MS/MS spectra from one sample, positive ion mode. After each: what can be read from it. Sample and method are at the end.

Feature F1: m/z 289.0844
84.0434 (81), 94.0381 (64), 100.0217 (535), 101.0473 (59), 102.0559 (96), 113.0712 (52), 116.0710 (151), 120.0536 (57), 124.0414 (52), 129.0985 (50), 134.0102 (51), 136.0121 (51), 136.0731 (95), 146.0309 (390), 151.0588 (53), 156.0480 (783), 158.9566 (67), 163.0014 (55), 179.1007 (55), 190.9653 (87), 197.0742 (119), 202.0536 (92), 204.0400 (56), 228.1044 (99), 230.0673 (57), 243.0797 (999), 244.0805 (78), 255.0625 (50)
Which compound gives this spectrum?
Best ion formula, uncertain: C11H17N2O5S+. Confidence 0.52. It comes off at 44 s.
Fragment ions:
  243.0797 = C10H15N2O3S+ (loss of CH2O2)
  197.0742 = C9H13N2OS+ (loss of C2H4O4)
  156.0480 = C7H10NOS+
  151.0588 = C5H11O5+
  124.0414 = C3H10NO2S+
  116.0710 = C5H10NO2+
  113.0712 = C5H9N2O+
  100.0217 = C4H6NS+
  84.0434 = C4H6NO+

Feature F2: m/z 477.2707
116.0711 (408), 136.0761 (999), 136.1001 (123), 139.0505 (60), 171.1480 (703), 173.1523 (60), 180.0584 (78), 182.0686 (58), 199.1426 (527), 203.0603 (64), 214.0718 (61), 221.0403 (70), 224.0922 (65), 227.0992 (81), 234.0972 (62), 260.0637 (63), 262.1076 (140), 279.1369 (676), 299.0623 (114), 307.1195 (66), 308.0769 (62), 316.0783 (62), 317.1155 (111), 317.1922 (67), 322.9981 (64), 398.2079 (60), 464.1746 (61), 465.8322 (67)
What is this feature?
Best ion formula, uncertain: C24H37N4O6+. Confidence 0.61. It comes off at 167 s.
Fragment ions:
  262.1076 = C14H16NO4+
  234.0972 = C9H16NO6+
  199.1426 = C10H19N2O2+
  171.1480 = C9H19N2O+
  139.0505 = C6H7N2O2+
  136.0761 = C8H10NO+
  116.0711 = C5H10NO2+
Candidates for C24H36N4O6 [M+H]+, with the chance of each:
  CC(C)C(N)C(=O)NC(C(=O)NC(Cc1ccc(O)cc1)C(=O)N1CCCC1C(=O)O)C(C)C (in silico) 5%
  CCC(N)C(=O)NC(CC(C)C)C(=O)NC(Cc1ccc(O)cc1)C(=O)N1CCCC1C(=O)O (in silico) 4%
  CCC(C)C(N)C(=O)NC(C)(C)C(=O)NC(Cc1ccc(O)cc1)C(=O)N1CCCC1C(=O)O (in silico) 3%
  not listed 88%

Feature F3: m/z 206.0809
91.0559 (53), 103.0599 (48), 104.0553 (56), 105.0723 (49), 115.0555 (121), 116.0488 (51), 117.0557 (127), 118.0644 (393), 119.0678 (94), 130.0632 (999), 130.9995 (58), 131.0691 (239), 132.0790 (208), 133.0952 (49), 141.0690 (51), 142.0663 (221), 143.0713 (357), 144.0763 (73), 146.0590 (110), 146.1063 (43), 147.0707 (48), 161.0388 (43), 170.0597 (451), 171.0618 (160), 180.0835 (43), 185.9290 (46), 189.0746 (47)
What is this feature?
Ion formula C11H12NO3+; adduct and structure open. This scan alone may not settle the call. It comes off at 177 s.

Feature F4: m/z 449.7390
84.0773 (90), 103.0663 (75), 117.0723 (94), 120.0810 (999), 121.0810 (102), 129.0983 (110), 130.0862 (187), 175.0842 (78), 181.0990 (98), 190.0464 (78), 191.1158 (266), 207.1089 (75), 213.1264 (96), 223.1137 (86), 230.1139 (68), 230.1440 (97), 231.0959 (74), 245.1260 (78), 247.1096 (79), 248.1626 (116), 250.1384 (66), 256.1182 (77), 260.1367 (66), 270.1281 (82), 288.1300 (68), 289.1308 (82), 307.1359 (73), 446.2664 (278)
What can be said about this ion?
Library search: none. No confident formula. Low-mass fragments fit 130.0862 C6H12NO2+, 120.0810 C8H10N+. Commonly read as 120.0810 (phenylalanine immonium), though other structures fit. It comes off at 180 s.

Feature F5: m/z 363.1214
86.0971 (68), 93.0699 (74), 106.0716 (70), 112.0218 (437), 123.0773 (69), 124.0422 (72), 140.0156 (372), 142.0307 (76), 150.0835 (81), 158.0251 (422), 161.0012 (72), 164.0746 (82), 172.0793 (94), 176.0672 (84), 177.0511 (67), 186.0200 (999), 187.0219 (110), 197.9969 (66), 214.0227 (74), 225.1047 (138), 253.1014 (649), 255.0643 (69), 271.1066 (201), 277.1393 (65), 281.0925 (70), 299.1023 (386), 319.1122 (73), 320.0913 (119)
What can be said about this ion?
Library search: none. Tentative formulas, best first: C14H23N2O7S+ (score 0.15, explains 80%). Low-mass fragments fit 93.0699 C7H9+. It comes off at 196 s.

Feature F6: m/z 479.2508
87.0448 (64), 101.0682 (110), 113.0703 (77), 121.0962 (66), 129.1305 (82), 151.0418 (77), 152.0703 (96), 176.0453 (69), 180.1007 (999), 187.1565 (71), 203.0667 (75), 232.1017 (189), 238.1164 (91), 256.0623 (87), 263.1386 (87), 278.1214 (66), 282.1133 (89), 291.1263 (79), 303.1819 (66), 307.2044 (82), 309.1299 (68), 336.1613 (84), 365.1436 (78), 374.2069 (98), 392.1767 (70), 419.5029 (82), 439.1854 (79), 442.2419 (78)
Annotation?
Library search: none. No confident formula. Low-mass fragments fit 152.0703 C8H10NO2+, 121.0962 C4H13N2O2+, 113.0703 C5H9N2O+. It comes off at 226 s.

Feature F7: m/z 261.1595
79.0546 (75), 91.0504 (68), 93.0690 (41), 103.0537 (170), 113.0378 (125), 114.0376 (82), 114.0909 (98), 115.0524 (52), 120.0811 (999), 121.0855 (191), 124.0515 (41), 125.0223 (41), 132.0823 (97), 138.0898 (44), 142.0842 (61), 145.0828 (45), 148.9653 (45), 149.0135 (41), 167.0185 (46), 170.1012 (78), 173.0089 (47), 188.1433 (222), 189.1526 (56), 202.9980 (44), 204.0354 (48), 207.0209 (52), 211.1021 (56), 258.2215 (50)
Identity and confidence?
Ion C15H21N2O2+, likely [M+H]+ of C15H20N2O2; structure open. Confidence 0.79. It comes off at 232 s.
Fragment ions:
  188.1433 = C13H18N+ (loss of C2H3NO2)
  138.0898 = C8H12NO+
  120.0811 = C8H10N+
  114.0909 = C6H12NO+
  113.0378 = C9H5+
  103.0537 = C8H7+
  93.0690 = C7H9+
  91.0504 = C2H7N2O2+
  79.0546 = C6H7+
Candidates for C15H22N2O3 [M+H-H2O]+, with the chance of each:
  Phenylalanylisoleucine, CCC(C)C(NC(=O)C(N)Cc1ccccc1)C(=O)O 15%
  not listed 85%

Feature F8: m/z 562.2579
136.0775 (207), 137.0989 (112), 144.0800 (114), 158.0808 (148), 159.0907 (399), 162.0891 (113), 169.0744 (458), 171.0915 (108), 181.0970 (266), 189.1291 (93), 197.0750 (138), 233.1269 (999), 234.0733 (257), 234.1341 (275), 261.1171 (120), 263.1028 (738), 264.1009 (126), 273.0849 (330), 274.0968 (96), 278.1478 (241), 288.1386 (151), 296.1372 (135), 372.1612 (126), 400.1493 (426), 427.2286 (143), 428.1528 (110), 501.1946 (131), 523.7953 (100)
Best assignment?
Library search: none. No confident formula. Low-mass fragments fit 159.0907 C10H11N2+, 158.0808 C7H12NO3+, 144.0800 C10H10N+. Commonly read as 159.0907 (tryptophan immonium), though other structures fit. It comes off at 246 s.

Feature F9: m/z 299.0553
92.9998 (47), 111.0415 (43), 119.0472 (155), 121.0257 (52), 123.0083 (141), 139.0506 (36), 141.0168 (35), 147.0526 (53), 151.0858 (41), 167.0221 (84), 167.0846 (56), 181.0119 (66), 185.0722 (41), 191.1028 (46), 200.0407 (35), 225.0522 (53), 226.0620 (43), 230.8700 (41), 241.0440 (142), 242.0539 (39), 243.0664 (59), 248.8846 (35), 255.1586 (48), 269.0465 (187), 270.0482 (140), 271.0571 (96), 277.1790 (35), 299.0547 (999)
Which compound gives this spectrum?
Best ion formula, uncertain: C16H11O6+. It comes off at 302 s.

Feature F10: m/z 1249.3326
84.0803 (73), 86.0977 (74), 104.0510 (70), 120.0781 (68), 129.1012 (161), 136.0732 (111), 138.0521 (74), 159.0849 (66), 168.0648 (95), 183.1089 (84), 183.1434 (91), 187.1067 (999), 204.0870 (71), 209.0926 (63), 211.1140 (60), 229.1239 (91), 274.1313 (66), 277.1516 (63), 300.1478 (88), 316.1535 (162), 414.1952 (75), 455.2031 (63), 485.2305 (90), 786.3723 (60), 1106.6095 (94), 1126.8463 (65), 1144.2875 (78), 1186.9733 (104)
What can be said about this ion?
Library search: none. No confident formula. Low-mass fragments fit 84.0803 C5H10N+. It comes off at 352 s.

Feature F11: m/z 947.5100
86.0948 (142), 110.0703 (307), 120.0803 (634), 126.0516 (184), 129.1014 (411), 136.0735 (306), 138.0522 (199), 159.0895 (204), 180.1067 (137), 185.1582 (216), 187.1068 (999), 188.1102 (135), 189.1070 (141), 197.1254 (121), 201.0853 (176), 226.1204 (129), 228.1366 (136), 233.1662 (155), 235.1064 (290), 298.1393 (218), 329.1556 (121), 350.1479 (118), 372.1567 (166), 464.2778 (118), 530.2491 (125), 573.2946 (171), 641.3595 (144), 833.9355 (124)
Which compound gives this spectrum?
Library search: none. No confident formula. Low-mass fragments fit 120.0803 C8H10N+, 110.0703 C5H8N3+. Commonly read as 120.0803 (phenylalanine immonium), 110.0703 (histidine immonium), though other structures fit. It comes off at 356 s.

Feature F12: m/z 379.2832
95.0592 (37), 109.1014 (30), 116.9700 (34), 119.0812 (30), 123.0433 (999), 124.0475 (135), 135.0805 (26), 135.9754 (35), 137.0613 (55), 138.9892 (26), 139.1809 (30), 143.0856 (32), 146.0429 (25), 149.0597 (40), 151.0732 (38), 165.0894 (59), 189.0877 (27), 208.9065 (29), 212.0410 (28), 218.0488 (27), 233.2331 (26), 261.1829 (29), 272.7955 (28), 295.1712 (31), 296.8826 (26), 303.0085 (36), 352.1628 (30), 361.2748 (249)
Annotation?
Ion formula C23H39O4+; adduct and structure open. This scan alone may not settle the call. Confidence 0.92. It comes off at 422 s.
Fragment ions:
  165.0894 = C10H13O2+
  123.0433 = C7H7O2+

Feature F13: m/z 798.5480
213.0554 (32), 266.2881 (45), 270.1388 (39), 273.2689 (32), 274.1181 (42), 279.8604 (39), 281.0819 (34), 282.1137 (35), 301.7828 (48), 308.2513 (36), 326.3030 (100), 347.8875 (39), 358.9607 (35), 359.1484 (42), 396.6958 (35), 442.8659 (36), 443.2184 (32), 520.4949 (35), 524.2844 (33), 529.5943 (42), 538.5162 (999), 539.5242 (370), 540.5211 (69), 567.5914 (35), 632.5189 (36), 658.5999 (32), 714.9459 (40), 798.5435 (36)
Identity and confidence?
Probably PI-Cer 34:0;O3, C40H80NO12P, as [M+H]+. Confidence 0.76. It comes off at 463 s.
Fragment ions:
  798.5435 = C40H81NO12P+ (precursor)
  538.5162 = C34H68NO3+
  359.1484 = C20H23O6+
  326.3030 = C20H40NO2+
  274.1181 = C12H21NO4P+

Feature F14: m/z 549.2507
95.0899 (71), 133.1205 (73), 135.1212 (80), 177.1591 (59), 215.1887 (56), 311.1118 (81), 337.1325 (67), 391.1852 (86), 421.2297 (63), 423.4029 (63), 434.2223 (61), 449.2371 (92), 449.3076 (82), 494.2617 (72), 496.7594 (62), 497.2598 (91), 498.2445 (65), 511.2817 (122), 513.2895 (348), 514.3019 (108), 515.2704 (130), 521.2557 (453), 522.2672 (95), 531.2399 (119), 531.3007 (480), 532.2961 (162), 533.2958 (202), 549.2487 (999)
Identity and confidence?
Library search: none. No confident formula. Mass differences fit H2O to 531.2399, CO to 521.2557. It comes off at 468 s.

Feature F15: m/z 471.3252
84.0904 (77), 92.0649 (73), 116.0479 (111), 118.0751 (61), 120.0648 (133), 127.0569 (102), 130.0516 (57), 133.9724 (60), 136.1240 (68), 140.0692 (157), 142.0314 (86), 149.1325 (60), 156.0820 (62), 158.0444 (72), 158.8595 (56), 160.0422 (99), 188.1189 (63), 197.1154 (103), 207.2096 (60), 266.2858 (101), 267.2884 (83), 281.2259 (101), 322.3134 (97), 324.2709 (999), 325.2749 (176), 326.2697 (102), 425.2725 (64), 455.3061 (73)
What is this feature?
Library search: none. No confident formula. Low-mass fragments fit 149.1325 C11H17+, 120.0648 C4H10NO3+. It comes off at 473 s.

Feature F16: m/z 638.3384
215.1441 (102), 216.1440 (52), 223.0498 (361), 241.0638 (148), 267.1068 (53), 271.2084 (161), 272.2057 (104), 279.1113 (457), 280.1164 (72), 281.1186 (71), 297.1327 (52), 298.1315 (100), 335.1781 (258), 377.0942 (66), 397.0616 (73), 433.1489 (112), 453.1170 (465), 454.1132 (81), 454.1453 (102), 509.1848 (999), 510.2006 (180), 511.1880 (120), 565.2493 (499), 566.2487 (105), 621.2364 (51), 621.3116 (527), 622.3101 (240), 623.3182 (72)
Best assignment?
Best ion formula, uncertain: C33H54NO7P2+. This scan alone may not settle the call. It comes off at 544 s.

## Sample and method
Sample origin: Mus musculus
MS platform: impact
This injection: method: C18 RP-UHPLC, Bruker Maxis Impact, positive ESI; material: caecum tissue; health: healthy; extract: methanol-water (1:1)
Title: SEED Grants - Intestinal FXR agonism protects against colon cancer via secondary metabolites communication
